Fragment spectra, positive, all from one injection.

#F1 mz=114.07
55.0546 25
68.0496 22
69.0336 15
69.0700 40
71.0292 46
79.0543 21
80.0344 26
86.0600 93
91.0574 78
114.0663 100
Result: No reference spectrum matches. Formula: undetermined. Elutes at 1168 s.

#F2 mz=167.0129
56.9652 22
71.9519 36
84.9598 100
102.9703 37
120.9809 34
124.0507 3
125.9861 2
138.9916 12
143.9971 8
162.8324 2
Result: Reads as calcium adduct ion (CaC5H7N2O2+). Elutes at 1161 s.

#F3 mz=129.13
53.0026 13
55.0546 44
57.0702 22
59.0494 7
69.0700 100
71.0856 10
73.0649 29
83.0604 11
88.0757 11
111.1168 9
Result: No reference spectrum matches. Formula: undetermined. Elutes at 1183 s.

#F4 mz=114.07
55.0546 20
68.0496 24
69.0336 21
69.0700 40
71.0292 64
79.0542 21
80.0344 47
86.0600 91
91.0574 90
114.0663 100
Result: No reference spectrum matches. Formula: undetermined. Elutes at 1179 s.

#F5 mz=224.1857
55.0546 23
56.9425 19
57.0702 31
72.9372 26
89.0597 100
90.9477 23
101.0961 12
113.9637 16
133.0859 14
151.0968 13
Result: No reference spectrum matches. Formula: undetermined. Small ions: 151.0968 C6H15O4+. Elutes at 1198 s.

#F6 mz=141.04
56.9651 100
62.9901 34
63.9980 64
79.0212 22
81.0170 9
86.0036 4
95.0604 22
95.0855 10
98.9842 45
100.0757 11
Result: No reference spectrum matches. Formula: undetermined. Elutes at 1165 s.

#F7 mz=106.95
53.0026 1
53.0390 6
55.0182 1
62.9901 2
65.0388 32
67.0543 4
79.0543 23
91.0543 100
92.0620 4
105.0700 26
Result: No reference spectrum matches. Formula: undetermined. Elutes at 1196 s.

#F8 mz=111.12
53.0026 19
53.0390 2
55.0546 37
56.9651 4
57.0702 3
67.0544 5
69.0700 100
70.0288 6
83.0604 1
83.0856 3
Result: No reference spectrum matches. Formula: undetermined. Elutes at 1177 s.

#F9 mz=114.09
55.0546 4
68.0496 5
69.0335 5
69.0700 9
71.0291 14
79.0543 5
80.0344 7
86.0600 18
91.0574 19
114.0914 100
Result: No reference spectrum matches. Formula: undetermined. Small ions: 86.0600 C4H8NO+, 69.0700 C5H9+, 69.0335 C4H5O+, 68.0496 C4H6N+, 55.0546 C4H7+. Elutes at 1178 s.

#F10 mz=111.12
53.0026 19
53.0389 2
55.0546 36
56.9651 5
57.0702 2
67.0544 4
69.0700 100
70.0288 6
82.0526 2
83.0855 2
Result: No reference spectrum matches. Formula: undetermined. Elutes at 1188 s.

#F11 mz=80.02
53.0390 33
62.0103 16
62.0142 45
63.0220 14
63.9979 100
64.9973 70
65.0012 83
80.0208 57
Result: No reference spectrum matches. Formula: undetermined. Elutes at 1187 s.

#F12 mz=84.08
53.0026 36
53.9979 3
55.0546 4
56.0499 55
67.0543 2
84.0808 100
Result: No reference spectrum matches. Formula: undetermined. Small ions: 56.0499 C3H6N+, 55.0546 C4H7+. Elutes at 1182 s.

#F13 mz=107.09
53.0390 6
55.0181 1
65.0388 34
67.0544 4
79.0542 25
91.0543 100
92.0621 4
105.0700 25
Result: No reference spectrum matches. Formula: undetermined. Elutes at 1179 s.

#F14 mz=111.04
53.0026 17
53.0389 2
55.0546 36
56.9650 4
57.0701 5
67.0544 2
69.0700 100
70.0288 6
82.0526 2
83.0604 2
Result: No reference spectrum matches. Formula: undetermined. Elutes at 1175 s.

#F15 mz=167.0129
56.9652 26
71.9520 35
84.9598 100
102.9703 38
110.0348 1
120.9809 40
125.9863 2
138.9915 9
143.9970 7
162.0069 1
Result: Reads as calcium adduct ion (CaC5H7N2O2+). Elutes at 1195 s.

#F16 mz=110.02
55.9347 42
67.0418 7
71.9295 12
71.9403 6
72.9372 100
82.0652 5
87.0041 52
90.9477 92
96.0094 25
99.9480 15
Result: Reads as inorganic or metal-containing ion. Elutes at 1189 s.

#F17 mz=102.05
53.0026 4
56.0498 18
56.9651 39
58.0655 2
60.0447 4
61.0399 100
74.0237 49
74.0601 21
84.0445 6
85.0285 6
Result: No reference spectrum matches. Formula: undetermined. Elutes at 1180 s.

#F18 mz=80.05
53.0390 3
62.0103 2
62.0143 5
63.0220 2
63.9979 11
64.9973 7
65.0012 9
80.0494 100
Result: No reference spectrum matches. Formula: undetermined. Small ions: 53.0390 C4H5+. Elutes at 1199 s.

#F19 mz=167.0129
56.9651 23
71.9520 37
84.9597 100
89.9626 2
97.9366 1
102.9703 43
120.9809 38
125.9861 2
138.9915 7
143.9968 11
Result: Reads as calcium adduct ion (CaC5H7N2O2+). Elutes at 1172 s.

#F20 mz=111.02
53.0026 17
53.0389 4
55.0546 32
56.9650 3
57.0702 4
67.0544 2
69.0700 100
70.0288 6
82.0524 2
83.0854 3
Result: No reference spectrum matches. Formula: undetermined. Elutes at 1172 s.

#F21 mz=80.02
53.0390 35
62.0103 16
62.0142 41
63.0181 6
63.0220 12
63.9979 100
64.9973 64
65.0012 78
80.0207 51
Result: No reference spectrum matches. Formula: undetermined. Elutes at 1191 s.

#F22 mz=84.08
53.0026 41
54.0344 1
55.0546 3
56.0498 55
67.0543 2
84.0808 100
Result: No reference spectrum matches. Formula: undetermined. Small ions: 56.0498 C3H6N+, 55.0546 C4H7+. Elutes at 1171 s.

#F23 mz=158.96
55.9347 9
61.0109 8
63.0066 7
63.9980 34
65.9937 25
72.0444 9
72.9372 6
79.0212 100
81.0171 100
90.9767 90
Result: Reads as inorganic or metal-containing ion. This scan alone may not settle the call. Elutes at 1171 s.

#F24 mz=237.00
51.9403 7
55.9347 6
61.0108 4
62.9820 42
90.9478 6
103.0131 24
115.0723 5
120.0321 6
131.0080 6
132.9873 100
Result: Reads as inorganic or metal-containing ion. Elutes at 1176 s.

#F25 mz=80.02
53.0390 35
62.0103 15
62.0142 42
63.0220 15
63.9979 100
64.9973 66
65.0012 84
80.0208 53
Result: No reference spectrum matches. Formula: undetermined. Elutes at 1198 s.

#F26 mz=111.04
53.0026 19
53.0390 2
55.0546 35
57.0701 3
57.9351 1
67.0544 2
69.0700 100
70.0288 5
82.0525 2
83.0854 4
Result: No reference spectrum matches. Formula: undetermined. Elutes at 1186 s.

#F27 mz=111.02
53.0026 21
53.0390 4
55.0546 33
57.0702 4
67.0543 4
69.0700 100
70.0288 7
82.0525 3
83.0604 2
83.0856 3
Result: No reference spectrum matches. Formula: undetermined. Elutes at 1183 s.

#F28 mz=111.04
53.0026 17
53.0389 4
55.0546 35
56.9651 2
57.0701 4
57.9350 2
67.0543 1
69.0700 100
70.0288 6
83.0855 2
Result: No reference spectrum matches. Formula: undetermined. Elutes at 1197 s.

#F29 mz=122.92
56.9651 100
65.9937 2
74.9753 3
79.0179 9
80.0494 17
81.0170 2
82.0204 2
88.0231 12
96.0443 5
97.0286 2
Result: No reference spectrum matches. Formula: undetermined. Elutes at 1198 s.

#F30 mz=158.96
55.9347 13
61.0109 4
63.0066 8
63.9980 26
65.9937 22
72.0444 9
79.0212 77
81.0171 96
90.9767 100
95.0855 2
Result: Reads as inorganic or metal-containing ion. This scan alone may not settle the call. Elutes at 1194 s.

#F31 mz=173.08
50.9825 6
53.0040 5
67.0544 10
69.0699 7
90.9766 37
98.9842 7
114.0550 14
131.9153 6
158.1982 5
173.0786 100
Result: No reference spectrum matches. Formula: undetermined. Small ions: 114.0550 C5H8NO2+, 69.0699 C5H9+, 67.0544 C5H7+. Elutes at 1185 s.

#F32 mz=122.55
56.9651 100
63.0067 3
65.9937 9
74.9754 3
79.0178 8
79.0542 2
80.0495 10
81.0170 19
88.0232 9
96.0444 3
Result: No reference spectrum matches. Formula: undetermined. Elutes at 1198 s.

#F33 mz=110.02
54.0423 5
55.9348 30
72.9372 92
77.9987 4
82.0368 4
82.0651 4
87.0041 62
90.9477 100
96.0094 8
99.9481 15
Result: Reads as inorganic or metal-containing ion. Elutes at 1166 s.

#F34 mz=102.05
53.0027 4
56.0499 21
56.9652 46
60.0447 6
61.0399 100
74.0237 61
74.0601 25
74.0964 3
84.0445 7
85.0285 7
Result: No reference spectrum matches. Formula: undetermined. Elutes at 1169 s.

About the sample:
Mass spectrometer: Q Exactive
Method: MS/MS fragmentation, positive mode
Material: metabolite standard mixture 3 (sugars, organic acids, phosphates, nucleotides)
Run type: standard
Title: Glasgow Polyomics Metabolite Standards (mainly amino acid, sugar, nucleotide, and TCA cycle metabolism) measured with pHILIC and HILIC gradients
Tags: Metabolite Standards, Reference Compounds, Amino acids, Sugars, TCA cycle intermediates, pHILIC
